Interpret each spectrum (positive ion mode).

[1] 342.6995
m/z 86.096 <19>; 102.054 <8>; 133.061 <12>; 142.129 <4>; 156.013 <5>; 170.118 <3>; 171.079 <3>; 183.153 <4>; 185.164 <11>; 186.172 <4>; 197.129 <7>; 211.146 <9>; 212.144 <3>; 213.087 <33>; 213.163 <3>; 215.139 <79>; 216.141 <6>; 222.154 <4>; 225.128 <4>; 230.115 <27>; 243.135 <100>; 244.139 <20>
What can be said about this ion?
By mass alone: 102.054 C4H8NO2+, 86.096 C5H12N+. Possible markers: 86.096 (leucine or isoleucine immonium). tR 195 s.

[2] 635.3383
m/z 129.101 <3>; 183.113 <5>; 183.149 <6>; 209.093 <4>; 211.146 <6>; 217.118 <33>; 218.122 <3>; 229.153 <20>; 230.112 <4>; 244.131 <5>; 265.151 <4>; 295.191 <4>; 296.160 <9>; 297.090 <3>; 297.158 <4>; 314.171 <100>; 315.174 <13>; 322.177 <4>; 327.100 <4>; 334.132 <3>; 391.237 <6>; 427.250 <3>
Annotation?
Best ion formula, uncertain: C30H47N6O9+. Confidence 0.66. tR 185 s.

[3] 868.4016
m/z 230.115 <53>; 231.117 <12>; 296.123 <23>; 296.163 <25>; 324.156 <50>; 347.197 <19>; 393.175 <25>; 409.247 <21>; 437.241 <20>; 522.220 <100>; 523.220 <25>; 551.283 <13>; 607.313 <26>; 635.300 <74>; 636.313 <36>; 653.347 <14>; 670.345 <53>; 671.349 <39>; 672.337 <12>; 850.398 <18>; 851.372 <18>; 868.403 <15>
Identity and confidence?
Best ion formula, uncertain: C37H58N9O15+. Confidence 0.79. tR 181 s.

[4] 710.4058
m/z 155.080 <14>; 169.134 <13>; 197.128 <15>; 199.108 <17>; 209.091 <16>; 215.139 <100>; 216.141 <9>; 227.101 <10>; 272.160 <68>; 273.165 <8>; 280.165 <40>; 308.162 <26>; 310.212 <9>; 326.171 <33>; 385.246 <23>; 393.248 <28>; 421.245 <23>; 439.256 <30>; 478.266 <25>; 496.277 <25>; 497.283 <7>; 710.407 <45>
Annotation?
Tentatively CC(C)CC(NC(=O)C(NC(=O)C1CCCN1C(=O)C(N)CCC(=O)O)C(C)C)C(=O)NCC(=O)N1CCCC1C(=O)NC(C(=O)O)C(C)C or a related isomer (C33H55N7O10, [M+H]+). Likely class: Polypeptides. Confidence 0.66. tR 202 s.
Chance of each structure for C33H55N7O10 [M+H]+: CC(C)CC(NC(=O)C(NC(=O)C1CCCN1C(=O)C(N)CCC(=O)O)C(C)C)C(=O)NCC(=O)N1CCCC1C(=O)NC(C(=O)O)C(C)C: 66% | none of these: 34%

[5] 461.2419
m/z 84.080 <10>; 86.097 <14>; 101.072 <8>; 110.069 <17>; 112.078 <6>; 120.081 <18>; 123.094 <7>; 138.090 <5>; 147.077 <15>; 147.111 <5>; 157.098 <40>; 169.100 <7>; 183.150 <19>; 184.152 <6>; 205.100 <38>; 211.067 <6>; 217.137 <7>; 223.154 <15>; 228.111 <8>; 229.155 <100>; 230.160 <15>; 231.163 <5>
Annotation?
C20H37N4O6S+; most likely C20H36N4O6S as [M+H]+. No structure assigned. A better scan would help confirm this. Confidence 0.88. tR 188 s.
Chance of each structure for C20H36N4O6S [M+H]+: CCC(C)C(NC(=O)C1CCCN1C(=O)C(CCSC)NC(=O)C(N)C(C)O)C(=O)O (in silico): 9% | CSCCC(NC(=O)C(N)C(C)O)C(=O)N1CCCC1C(=O)NC(CC(C)C)C(=O)O (in silico): 4% | none of these: 87%

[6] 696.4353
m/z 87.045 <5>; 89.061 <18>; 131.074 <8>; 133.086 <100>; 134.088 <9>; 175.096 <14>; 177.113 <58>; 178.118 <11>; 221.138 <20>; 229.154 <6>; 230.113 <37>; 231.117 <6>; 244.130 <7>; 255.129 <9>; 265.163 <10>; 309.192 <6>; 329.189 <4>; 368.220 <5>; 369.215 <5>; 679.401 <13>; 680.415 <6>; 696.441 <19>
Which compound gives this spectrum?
[M+NH4]+ of C30H62O16, probably HO-PEG15-OH, OCCOCCOCCOCCOCCOCCOCCOCCOCCOCCOCCOCCOCCOCCOCCO. Likely class: Organooxygen compounds. Confidence 0.70. tR 207 s.
Chance of each structure for C30H62O16 [M+NH4]+: HO-PEG15-OH, OCCOCCOCCOCCOCCOCCOCCOCCOCCOCCOCCOCCOCCOCCOCCO: 70% | none of these: 30%

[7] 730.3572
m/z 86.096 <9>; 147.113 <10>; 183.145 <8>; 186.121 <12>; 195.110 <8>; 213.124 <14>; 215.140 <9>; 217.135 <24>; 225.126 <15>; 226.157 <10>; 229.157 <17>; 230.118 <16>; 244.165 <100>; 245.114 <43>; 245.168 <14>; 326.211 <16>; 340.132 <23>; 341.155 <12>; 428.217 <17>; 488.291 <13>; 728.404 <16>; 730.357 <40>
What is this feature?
C35H52N7O8S+; most likely C35H51N7O8S as [M+H]+. No structure assigned. A better scan would help confirm this. Confidence 0.84. tR 210 s.
Chance of each structure for C35H51N7O8S [M+H]+: CSCCC(NC(=O)C1CCC(=O)N1)C(=O)N1CCCC1C(=O)NC(Cc1ccccc1)C(=O)N1CCCC1C(=O)NC(CCCCN)C(=O)O (in silico): 19% | none of these: 81%

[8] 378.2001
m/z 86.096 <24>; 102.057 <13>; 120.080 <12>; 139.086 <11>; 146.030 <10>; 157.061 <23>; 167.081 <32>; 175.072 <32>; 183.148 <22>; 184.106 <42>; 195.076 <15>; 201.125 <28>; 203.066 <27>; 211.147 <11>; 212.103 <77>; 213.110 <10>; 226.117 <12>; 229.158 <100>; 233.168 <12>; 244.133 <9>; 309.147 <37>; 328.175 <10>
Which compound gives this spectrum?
Best ion formula, uncertain: C19H28N3O5+. The call may need more than this one scan. Confidence 0.58. tR 198 s.
Chance of each structure for C19H27N3O5 [M+H]+: Tyr-Pro-Val, CC(C)C(NC(=O)C1CCCN1C(=O)C(N)Cc1ccc(O)cc1)C(=O)O: 40% | none of these: 60%

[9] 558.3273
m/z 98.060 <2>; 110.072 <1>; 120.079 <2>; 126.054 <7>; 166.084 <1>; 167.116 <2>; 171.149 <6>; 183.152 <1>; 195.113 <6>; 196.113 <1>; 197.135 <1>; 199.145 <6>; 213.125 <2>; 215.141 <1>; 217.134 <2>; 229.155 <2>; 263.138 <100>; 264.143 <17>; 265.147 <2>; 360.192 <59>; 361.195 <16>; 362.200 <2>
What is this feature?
[M+H]+ of C29H43N5O6; probably CC(C)C(N)C(=O)NC(C(=O)N1CCCC1C(=O)N1CCCC1C(=O)NC(Cc1ccccc1)C(=O)O)C(C)C or a near isomer. Likely class: Polypeptides. Confidence 0.78. tR 211 s.
Chance of each structure for C29H43N5O6 [M+H]+: CC(C)C(N)C(=O)NC(C(=O)N1CCCC1C(=O)N1CCCC1C(=O)NC(Cc1ccccc1)C(=O)O)C(C)C: 78% | none of these: 22%

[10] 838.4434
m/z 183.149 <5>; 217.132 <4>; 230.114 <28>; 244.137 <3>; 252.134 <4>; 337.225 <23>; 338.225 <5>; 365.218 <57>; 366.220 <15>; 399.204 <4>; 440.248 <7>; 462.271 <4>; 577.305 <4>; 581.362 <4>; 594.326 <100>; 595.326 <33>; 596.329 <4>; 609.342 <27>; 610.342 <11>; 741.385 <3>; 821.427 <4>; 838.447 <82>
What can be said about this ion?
Tentatively CCC(C)C(NC(=O)C1CCCN1C(=O)CNC(=O)C1CCCN1C(=O)C(Cc1ccccc1)NC(=O)C1CCCN1)C(=O)N1CCCC1C(=O)NC(CC(N)=O)C(=O)O or a related isomer (C41H59N9O10, [M+H]+). Likely class: Peptidomimetics. Confidence 0.50. tR 206 s.
Chance of each structure for C41H59N9O10 [M+H]+: CCC(C)C(NC(=O)C1CCCN1C(=O)CNC(=O)C1CCCN1C(=O)C(Cc1ccccc1)NC(=O)C1CCCN1)C(=O)N1CCCC1C(=O)NC(CC(N)=O)C(=O)O: 50% | CC(C)CC(NC(=O)C1CCCN1C(=O)CNC(=O)C1CCCN1C(=O)C(Cc1ccccc1)NC(=O)C1CCCN1)C(=O)N1CCCC1C(=O)NC(CC(N)=O)C(=O)O (in silico): 5% | none of these: 45%

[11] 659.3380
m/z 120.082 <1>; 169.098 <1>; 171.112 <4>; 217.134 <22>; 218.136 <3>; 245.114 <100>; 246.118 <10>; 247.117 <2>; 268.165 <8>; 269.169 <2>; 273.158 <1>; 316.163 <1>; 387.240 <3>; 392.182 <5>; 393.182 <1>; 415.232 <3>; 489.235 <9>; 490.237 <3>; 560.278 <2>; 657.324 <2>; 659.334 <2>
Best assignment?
[M+H]+ of C32H46N6O9; probably CC(NC(=O)C(N)C(C)C)C(=O)N1CCCC1C(=O)NC(Cc1ccccc1)C(=O)N1CCCC1C(=O)NC(CCC(=O)O)C(=O)O or a near isomer. Likely class: Carboxylic acids and derivatives. Confidence 0.80. tR 192 s.
Chance of each structure for C32H46N6O9 [M+H]+: CC(NC(=O)C(N)C(C)C)C(=O)N1CCCC1C(=O)NC(Cc1ccccc1)C(=O)N1CCCC1C(=O)NC(CCC(=O)O)C(=O)O: 80% | none of these: 20%

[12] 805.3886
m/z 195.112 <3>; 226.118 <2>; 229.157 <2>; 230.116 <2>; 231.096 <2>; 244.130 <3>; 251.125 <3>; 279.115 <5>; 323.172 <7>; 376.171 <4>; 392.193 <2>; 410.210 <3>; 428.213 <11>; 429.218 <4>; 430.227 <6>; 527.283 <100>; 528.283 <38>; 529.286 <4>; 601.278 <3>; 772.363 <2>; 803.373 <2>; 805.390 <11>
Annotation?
C37H57N8O10S+; most likely C37H56N8O10S as [M+H]+. No structure assigned. Confidence 0.83. tR 209 s.
Chance of each structure for C37H56N8O10S [M+H]+: CSCCC(N)C(=O)NC(Cc1ccccc1)C(=O)N1CCCC1C(=O)N1CCCC1C(=O)NC(CCC(N)=O)C(=O)NC(CO)C(=O)NC(C(=O)O)C(C)C (in silico): 21% | none of these: 79%

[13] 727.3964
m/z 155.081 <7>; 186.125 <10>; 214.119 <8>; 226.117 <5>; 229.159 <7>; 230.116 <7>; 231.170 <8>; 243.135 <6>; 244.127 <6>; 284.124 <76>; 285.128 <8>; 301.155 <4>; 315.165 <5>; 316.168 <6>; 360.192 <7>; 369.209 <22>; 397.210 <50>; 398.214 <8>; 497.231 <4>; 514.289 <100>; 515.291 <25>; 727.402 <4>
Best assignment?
Best ion formula, uncertain: C32H55N8O11+. Confidence 0.88. tR 192 s.

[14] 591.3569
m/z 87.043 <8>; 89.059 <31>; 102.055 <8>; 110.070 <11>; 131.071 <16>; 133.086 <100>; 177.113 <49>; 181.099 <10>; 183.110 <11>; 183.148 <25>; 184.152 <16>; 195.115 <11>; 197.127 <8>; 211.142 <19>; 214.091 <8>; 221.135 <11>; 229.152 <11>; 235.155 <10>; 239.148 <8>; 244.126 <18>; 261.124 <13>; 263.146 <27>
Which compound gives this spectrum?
[M+H]+ of C26H54O14, probably HO-PEG13-OH, OCCOCCOCCOCCOCCOCCOCCOCCOCCOCCOCCOCCOCCO. Confidence 0.85. tR 198 s.
Chance of each structure for C26H54O14 [M+H]+: HO-PEG13-OH, OCCOCCOCCOCCOCCOCCOCCOCCOCCOCCOCCOCCOCCO: 85% | none of these: 15%

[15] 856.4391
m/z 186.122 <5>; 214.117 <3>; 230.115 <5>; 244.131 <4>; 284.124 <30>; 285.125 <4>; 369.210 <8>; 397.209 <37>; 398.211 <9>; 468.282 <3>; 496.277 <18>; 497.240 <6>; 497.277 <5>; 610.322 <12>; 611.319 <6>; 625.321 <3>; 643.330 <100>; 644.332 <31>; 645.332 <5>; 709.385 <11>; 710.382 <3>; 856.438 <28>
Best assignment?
C37H62N9O14+; most likely C37H61N9O14 as [M+H]+. No structure assigned. Likely class: Carboxylic acids and derivatives. Confidence 0.84. tR 184 s.
Chance of each structure for C37H61N9O14 [M+H]+: CCC(C)C(NC(=O)C(CCC(=O)O)NC(=O)CNC(=O)C1CCCN1C(=O)C(NC(=O)C(N)CC(N)=O)C(C)C)C(=O)NC(C(=O)NC(CCC(=O)O)C(=O)O)C(C)C (in silico): 7% | CC(C)CC(NC(=O)C(CCC(=O)O)NC(=O)CNC(=O)C1CCCN1C(=O)C(NC(=O)C(N)CC(N)=O)C(C)C)C(=O)NC(C(=O)NC(CCC(=O)O)C(=O)O)C(C)C (in silico): 4% | none of these: 89%

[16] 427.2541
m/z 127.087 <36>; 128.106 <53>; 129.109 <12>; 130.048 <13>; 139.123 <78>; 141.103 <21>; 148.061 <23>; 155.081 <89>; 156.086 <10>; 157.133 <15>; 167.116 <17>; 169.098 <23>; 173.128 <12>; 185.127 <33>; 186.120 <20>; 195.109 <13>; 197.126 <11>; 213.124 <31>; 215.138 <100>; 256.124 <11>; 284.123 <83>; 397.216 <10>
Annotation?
Not annotated. tR 182 s.

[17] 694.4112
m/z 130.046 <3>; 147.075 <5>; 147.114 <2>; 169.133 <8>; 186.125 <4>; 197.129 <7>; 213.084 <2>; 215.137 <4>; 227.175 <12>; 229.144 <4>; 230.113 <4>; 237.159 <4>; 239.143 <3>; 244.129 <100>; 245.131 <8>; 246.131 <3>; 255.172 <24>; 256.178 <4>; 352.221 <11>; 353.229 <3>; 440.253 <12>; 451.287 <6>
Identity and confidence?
C33H56N7O9+; most likely C33H55N7O9 as [M+H]+. No structure assigned. Confidence 0.74. tR 212 s.

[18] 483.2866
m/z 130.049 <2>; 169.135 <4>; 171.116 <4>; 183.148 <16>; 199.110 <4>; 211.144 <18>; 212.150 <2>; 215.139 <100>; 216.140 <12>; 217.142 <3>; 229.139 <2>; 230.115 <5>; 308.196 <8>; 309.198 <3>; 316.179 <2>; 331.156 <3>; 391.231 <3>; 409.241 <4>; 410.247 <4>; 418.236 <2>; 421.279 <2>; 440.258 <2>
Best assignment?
Ranked ion formulas (unconfirmed): C28H39N2O5+, score 0.17. tR 205 s.

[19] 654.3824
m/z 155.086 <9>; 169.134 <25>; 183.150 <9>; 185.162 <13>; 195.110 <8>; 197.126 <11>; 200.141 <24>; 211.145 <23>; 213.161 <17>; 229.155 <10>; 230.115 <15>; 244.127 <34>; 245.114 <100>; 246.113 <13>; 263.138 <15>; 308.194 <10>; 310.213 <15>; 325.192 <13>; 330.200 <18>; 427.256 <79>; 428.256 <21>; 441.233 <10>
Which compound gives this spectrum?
Best ion formula, uncertain: C31H53N6O9+. The selected precursor is its M+1 isotope peak. Confidence 0.60. tR 191 s.

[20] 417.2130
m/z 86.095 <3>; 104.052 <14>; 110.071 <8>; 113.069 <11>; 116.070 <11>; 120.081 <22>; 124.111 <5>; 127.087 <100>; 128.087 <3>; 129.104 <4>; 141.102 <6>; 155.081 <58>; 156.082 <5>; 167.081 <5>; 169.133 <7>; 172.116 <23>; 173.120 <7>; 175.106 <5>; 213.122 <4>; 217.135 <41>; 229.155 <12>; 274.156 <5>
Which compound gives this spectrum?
C21H29N4O5+; most likely C21H28N4O5 as [M+H]+. No structure assigned. Likely class: Polypeptides. A better scan would help confirm this. Confidence 0.92. tR 188 s.
Chance of each structure for C21H28N4O5 [M+H]+: NCC(=O)N1CCCC1C(=O)NC(Cc1ccccc1)C(=O)N1CCCC1C(=O)O (in silico): 16% | none of these: 84%

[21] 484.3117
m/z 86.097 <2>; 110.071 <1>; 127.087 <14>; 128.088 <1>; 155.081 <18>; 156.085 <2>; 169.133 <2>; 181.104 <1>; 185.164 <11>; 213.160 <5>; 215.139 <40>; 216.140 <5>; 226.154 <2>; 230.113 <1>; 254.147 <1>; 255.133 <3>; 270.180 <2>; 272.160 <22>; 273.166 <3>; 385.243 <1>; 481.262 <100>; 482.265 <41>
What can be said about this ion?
C23H42N5O6+; most likely C23H41N5O6 as [M+H]+. No structure assigned. Much of the strong signal is not assigned to this ion. tR 184 s.

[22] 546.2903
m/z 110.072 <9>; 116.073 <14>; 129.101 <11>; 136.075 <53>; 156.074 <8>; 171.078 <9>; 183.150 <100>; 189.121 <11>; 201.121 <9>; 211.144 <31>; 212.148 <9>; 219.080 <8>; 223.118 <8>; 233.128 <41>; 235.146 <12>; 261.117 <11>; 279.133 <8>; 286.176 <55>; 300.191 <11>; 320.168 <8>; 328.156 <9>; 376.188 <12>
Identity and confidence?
C27H40N5O7+; most likely C27H39N5O7 as [M+H]+. No structure assigned. A better scan would help confirm this. Confidence 0.73. tR 183 s.

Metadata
Mass spectrometer: maXis
Setting: bioreactor
Treatment: Tyrosocholic acid
Time: 12 h
Data set: Bile Acid Bioreactor Samples
